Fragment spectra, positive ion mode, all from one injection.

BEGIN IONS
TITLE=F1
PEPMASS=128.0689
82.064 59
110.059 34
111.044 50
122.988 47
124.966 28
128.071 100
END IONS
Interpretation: Tentative composition C4H11NNaO2+. Eluted at 1.2 min.

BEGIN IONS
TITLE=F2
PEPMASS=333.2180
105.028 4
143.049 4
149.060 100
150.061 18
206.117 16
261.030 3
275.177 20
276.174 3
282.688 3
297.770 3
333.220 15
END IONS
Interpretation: Ranked ion formulas (unconfirmed): C19H29N2O3+ (score 0.45, explains 48%). Eluted at 1.8 min.

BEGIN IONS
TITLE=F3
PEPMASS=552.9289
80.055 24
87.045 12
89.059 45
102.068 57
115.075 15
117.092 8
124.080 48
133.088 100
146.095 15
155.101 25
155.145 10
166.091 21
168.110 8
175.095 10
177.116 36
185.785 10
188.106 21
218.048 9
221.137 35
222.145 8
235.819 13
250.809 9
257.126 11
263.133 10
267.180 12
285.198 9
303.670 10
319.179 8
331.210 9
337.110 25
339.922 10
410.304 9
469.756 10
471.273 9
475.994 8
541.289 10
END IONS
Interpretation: By mass alone: 155.145 C10H19O+, 117.092 C6H13O2+, 89.059 C4H9O2+, 87.045 C4H7O2+. Eluted at 4.1 min.

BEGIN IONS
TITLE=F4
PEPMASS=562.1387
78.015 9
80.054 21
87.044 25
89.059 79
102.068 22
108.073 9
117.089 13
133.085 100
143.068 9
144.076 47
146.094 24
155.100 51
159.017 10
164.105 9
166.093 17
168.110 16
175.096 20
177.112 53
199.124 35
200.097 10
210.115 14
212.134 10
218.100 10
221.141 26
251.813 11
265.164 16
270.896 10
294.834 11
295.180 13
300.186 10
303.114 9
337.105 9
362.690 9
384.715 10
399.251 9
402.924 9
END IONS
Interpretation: By mass alone: 144.076 C5H10N3O2+, 89.059 C4H9O2+, 87.044 C4H7O2+. Eluted at 4.1 min.

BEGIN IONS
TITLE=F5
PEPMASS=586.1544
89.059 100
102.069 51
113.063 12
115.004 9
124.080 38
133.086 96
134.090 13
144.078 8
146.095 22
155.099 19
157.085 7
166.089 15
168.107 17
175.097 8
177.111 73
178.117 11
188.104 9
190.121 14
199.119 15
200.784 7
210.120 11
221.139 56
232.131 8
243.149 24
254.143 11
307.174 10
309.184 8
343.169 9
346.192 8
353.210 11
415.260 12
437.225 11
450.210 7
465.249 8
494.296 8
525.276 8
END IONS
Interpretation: By mass alone: 115.004 C4H3O4+, 89.059 C4H9O2+. Eluted at 4.2 min.

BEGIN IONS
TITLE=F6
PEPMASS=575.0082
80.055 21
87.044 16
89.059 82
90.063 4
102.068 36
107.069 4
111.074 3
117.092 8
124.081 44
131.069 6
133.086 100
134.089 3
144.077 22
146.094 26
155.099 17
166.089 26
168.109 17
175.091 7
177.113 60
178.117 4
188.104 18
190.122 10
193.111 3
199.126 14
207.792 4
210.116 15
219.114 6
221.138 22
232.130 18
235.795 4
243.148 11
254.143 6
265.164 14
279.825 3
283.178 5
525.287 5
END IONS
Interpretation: By mass alone: 89.059 C4H9O2+, 87.044 C4H7O2+. Eluted at 4.3 min.

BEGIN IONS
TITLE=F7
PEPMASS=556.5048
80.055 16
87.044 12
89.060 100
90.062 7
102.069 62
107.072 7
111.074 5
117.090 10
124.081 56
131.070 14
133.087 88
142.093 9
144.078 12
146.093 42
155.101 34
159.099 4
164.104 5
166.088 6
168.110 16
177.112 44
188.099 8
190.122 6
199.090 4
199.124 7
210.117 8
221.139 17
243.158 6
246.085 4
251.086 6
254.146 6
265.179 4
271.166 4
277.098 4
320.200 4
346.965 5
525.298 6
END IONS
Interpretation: By mass alone: 89.060 C4H9O2+, 87.044 C4H7O2+. Eluted at 4.3 min.

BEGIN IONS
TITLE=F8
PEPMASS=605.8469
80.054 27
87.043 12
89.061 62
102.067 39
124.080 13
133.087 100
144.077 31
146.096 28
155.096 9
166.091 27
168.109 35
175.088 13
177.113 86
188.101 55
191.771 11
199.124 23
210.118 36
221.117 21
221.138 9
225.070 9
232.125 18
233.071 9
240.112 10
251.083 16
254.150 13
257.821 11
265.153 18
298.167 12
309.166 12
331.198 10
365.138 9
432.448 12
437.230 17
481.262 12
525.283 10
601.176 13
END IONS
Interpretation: By mass alone: 89.061 C4H9O2+, 87.043 C4H7O2+. Eluted at 4.3 min.

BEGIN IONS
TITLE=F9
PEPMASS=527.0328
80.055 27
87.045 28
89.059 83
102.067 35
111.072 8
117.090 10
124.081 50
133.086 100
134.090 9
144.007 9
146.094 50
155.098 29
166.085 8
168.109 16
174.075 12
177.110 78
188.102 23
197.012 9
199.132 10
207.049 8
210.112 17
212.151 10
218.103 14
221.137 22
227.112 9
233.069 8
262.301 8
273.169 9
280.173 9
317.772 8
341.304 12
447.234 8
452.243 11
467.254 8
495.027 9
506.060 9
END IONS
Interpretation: By mass alone: 89.059 C4H9O2+, 87.045 C4H7O2+. Eluted at 4.3 min.

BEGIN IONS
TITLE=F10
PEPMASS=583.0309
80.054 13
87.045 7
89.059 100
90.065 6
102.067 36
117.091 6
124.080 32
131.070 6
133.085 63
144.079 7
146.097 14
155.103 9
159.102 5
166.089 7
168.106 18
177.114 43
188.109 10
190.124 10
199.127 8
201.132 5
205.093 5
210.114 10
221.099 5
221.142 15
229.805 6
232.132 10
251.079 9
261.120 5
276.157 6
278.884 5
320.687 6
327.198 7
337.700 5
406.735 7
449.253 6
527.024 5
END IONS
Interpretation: By mass alone: 146.097 C10H12N+, 89.059 C4H9O2+, 87.045 C4H7O2+. Eluted at 4.3 min.

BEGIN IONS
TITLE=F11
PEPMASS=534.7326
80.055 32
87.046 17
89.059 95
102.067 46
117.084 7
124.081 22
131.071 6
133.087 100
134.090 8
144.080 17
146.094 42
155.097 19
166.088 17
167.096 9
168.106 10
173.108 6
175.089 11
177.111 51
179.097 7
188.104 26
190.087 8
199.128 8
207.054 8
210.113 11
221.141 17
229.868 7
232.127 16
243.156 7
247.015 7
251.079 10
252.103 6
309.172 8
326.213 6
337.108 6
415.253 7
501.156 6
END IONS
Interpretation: By mass alone: 166.088 C9H12NO2+, 89.059 C4H9O2+. Eluted at 4.3 min.

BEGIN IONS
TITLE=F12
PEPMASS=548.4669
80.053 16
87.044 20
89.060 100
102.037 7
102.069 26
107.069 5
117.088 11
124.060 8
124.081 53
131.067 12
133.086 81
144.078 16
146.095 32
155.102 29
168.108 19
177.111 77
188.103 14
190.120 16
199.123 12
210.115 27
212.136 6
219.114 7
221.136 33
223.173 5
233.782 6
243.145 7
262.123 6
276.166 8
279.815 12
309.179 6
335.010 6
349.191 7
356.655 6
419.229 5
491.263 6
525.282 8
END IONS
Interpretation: By mass alone: 89.060 C4H9O2+, 87.044 C4H7O2+. Eluted at 4.3 min.

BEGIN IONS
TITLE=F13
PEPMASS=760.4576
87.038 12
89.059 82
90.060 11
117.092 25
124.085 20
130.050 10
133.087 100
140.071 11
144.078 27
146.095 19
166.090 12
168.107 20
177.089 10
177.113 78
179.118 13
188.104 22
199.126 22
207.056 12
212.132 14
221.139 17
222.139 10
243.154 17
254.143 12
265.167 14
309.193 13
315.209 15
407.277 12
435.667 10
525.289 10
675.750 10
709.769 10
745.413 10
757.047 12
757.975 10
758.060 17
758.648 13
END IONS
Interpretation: By mass alone: 117.092 C6H13O2+, 89.059 C4H9O2+. Eluted at 4.3 min.

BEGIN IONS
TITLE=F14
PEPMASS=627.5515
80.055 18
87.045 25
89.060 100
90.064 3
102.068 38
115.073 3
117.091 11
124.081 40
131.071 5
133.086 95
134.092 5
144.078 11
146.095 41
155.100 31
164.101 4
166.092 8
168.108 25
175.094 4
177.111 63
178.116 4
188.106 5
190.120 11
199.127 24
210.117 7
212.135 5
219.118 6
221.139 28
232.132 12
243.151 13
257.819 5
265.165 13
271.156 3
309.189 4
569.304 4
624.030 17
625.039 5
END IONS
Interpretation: By mass alone: 89.060 C4H9O2+, 87.045 C4H7O2+. Eluted at 4.3 min.

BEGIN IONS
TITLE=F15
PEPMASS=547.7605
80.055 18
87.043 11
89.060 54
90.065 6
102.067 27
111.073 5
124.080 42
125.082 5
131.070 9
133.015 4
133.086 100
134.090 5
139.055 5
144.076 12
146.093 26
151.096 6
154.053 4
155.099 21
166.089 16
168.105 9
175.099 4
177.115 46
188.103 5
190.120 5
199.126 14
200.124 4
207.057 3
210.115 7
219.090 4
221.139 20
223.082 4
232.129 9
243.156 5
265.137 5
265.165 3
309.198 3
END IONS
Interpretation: By mass alone: 144.076 C5H10N3O2+, 89.060 C4H9O2+. Eluted at 4.3 min.

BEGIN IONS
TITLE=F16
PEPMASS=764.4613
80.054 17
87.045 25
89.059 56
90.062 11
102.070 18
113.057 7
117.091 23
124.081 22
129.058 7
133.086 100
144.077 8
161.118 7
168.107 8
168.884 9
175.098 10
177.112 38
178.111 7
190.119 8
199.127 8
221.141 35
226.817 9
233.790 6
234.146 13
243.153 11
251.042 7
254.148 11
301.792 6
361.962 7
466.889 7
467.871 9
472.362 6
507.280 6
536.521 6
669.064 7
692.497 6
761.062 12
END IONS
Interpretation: By mass alone: 89.059 C4H9O2+, 87.045 C4H7O2+. Eluted at 4.3 min.

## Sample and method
Species: Homo sapiens
Acquired on: impact
Study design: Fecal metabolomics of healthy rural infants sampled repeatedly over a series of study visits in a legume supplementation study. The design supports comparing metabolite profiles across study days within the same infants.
Time: day 12
Material: feces
Method: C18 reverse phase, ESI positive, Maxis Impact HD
Extract: ethanol-water (9:1)
Clinical group: healthy
Data set: Malawi Legume Study
Tags: Stool, metabolomics
